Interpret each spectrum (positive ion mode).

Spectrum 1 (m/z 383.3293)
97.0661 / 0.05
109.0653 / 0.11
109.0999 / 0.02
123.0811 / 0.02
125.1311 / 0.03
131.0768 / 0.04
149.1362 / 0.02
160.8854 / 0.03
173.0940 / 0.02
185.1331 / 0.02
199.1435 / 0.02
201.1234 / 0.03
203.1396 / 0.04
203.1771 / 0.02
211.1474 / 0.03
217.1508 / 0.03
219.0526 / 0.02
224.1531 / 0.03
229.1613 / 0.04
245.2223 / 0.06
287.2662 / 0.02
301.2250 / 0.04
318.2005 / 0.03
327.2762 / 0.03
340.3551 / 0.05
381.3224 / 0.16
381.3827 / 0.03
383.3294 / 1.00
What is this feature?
Fragments with one fitting formula: 125.1311 C9H17+, 109.0999 C8H13+. RT 12.3 min.

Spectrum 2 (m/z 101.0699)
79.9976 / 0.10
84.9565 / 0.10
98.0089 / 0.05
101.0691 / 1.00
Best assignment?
Tentative composition C4H9N2O+. A better scan would help confirm this. RT 12.4 min.

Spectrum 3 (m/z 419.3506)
125.0591 / 0.06 = C7H9O2+
141.0524 / 0.03 = C7H9O3+
149.0242 / 0.01
153.0529 / 0.57 = C8H9O3+
154.0555 / 0.03
155.0618 / 0.02
156.0415 / 0.02
181.0059 / 0.02
195.1111 / 0.02
322.0152 / 0.01
349.0407 / 0.01
358.2117 / 0.01
371.3090 / 0.01
384.9862 / 0.01
402.3475 / 0.01
408.7577 / 0.01
417.3435 / 0.02
419.3516 / 1.00 = precursor
Best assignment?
C27H47O3+; most likely C27H46O3 as [M+H]+. No structure assigned. A better scan would help confirm this. Confidence 0.70. RT 12.4 min.

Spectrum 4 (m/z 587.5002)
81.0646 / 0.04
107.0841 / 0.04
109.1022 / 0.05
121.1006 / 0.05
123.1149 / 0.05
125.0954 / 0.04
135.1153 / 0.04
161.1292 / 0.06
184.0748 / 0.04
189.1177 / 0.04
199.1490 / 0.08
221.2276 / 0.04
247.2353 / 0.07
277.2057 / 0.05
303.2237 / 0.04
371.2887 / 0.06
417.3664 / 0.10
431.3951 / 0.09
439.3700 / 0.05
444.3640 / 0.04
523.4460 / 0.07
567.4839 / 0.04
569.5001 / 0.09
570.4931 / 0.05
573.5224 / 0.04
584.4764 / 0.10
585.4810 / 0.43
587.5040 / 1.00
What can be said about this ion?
Fragments with one fitting formula: 135.1153 C10H15+, 121.1006 C9H13+. RT 12.5 min.

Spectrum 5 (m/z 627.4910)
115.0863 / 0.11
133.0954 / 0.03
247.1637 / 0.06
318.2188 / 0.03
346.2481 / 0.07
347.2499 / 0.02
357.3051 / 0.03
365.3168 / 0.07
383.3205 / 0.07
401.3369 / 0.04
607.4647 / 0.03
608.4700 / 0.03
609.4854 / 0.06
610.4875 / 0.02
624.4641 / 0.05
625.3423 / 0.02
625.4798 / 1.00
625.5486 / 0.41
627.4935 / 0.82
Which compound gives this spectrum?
Tentative composition C38H68NaO5+. Another ion of the same compound would help confirm this. RT 12.5 min.

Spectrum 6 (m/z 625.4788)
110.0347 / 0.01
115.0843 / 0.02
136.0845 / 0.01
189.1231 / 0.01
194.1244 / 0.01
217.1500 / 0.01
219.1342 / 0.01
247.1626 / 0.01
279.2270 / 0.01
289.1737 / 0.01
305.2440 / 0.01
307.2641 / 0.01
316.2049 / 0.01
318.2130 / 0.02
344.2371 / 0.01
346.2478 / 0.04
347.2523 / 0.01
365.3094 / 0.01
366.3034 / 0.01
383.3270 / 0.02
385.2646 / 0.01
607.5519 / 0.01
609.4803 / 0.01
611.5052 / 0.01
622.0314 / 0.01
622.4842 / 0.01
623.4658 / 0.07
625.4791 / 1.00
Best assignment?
Tentative composition C40H65O5+. A better scan would help confirm this. RT 12.6 min.

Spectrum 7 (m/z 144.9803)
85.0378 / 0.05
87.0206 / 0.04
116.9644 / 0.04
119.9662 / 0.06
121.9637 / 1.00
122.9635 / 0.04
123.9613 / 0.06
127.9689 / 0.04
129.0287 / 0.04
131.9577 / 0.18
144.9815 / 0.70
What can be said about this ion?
Reads as inorganic or metal-containing ion. Confidence 0.80. RT 12.7 min.

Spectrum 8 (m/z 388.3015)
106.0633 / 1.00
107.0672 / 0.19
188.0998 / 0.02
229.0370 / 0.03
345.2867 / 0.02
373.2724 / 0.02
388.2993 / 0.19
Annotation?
Tentative formulas, best first: C21H42NO5+ 0.12. RT 12.8 min.

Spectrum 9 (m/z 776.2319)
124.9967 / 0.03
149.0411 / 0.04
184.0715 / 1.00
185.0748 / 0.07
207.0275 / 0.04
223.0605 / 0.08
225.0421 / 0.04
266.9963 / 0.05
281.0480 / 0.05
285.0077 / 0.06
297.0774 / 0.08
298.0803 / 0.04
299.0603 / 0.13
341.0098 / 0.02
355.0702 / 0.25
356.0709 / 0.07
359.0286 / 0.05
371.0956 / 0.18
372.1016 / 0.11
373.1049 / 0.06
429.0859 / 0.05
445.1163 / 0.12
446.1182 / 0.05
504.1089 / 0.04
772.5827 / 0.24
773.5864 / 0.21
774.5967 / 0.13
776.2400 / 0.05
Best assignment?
Reads as siloxane background ion. A better scan would help confirm this. Confidence 0.93. RT 12.8 min.

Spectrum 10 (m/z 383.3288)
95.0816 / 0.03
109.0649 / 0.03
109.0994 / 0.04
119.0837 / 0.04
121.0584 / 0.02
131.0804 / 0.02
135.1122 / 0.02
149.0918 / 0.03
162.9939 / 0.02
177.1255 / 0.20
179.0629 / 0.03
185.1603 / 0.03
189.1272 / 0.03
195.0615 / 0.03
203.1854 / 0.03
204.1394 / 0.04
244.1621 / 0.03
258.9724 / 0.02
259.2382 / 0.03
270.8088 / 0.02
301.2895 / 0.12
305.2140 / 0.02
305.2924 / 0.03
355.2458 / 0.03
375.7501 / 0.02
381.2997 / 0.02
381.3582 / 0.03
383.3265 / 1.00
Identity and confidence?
Tentative composition C27H43O+. RT 12.8 min.

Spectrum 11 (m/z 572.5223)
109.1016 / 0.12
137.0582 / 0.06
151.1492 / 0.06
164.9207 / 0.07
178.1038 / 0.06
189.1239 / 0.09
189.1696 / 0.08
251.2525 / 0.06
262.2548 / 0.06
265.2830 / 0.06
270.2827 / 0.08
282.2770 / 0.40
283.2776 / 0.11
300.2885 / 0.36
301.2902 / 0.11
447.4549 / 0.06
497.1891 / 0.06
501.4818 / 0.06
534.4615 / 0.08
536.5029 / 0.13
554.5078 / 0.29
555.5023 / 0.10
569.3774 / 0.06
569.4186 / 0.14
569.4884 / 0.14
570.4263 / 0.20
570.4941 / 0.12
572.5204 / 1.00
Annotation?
Likely the lipid Cer 34:0;O4 (C34H69NO5, [M+H]+). RT 12.8 min.

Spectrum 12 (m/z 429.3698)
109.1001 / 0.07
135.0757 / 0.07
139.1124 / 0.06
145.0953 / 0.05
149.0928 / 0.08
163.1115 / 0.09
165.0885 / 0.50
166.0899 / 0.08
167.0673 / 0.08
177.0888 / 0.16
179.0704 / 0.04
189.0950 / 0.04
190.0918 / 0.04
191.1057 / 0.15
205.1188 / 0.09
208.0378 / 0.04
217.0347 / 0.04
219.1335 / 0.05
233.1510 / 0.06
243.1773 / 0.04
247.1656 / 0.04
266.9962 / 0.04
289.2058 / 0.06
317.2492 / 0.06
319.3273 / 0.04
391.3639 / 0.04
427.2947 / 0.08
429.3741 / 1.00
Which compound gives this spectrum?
Tentative formulas, best first: C29H49O2+ 0.62. Under C29H49O2+: assigned ions: 247.1656 C16H23O2+, 233.1510 C15H21O2+, 205.1188 C13H17O2+, 191.1057 C12H15O2+, 177.0888 C11H13O2+, 165.0885 C10H13O2+, 163.1115 C11H15O+, 109.1001 C8H13+. RT 12.9 min.

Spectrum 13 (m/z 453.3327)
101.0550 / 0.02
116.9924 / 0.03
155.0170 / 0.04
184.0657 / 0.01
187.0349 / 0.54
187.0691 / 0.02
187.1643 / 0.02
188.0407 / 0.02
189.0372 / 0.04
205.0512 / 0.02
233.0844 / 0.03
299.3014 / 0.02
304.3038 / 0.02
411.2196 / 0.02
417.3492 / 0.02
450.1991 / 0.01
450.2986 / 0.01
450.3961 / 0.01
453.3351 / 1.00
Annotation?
Tentative composition C30H45O3+. A better scan would help confirm this. RT 12.9 min.

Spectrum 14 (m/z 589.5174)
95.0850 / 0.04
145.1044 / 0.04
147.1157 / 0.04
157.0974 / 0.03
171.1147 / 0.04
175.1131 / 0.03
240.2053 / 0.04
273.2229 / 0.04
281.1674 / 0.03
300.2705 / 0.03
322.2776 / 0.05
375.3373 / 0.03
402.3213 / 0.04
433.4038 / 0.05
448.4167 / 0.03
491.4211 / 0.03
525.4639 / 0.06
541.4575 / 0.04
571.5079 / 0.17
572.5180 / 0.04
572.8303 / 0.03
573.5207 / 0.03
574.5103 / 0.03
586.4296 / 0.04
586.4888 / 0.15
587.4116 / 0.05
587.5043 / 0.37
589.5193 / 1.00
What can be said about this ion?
Fragments with one fitting formula: 147.1157 C11H15+, 95.0850 C7H11+. RT 13.0 min.

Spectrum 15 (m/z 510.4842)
89.0619 / 0.04
96.0785 / 0.02
142.9352 / 0.04
165.1625 / 0.02
195.1201 / 0.03
206.1141 / 0.04
224.2310 / 0.04
236.2352 / 0.24 = C16H30N+
237.2376 / 0.07
250.2504 / 0.05 = C17H32N+
252.2654 / 0.07 = C17H34N+
253.2703 / 0.05
254.2453 / 0.07 = C16H32NO+
255.2572 / 0.04
264.2125 / 0.03
264.2677 / 1.00 = C18H34N+
265.2688 / 0.16
266.2750 / 0.06
282.2682 / 0.09
283.2798 / 0.05
474.4610 / 0.11 = C32H60NO+
475.4821 / 0.04
478.4215 / 0.03
492.4062 / 0.03
492.4759 / 0.74 = C32H62NO2+
493.4808 / 0.22
494.4820 / 0.07
508.3237 / 0.03
Best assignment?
Tentatively the lipid Cer 32:1;O2 (C32H63NO3, [M+H]+). Confidence 0.55. RT 13.0 min.

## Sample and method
Species: Mus musculus
Acquired on: maXis
Preparation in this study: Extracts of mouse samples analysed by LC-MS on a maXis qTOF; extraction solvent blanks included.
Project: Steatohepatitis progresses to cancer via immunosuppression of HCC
Keywords: HCC, NAFLD, NASH
